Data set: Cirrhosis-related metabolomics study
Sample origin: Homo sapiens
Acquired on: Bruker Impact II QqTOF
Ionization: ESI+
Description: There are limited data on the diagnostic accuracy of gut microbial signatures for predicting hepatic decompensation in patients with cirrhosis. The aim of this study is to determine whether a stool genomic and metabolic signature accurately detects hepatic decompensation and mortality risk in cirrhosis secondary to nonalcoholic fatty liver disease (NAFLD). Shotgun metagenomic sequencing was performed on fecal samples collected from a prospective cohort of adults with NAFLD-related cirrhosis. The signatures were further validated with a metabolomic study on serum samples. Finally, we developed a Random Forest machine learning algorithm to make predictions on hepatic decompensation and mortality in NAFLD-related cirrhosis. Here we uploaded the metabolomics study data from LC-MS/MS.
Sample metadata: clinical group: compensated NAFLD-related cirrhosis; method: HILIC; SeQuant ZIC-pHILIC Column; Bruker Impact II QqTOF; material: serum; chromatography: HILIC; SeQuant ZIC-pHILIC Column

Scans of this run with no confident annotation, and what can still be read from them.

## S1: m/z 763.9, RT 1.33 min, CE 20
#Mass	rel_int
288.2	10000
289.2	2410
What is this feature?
Reads as multiply charged ion. Another ion of the same compound would help confirm this. The spectrum may be mixed.

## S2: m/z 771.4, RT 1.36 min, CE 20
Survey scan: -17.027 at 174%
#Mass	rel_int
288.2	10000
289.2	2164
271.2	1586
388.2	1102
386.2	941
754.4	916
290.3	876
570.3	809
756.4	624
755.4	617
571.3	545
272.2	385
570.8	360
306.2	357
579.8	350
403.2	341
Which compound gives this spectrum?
Reads as multiply charged ion. Another ion of the same compound would help confirm this.

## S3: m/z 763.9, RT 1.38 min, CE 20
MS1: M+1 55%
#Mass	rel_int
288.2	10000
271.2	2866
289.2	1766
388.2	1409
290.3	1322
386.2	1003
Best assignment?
Reads as multiply charged ion. Another ion of the same compound would help confirm this.
